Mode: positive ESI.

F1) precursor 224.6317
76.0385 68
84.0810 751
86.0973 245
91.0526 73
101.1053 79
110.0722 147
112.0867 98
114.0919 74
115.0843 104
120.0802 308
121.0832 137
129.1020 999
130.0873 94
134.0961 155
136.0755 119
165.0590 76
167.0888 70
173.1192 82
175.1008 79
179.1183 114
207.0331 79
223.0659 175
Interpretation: Formula: undetermined. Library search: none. Retention 132 s.

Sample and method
Organism: Eggerthella lenta
MS platform: maXis
Preparation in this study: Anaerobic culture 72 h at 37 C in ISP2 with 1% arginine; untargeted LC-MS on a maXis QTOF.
Method: maXis
Time: 72 h
Medium: ISP2 with 1% arginine
Setting: anaerobic, 37 C
Strain: CC75D52
Data set: UCSF E lenta cultures of 30 isolates
MassIVE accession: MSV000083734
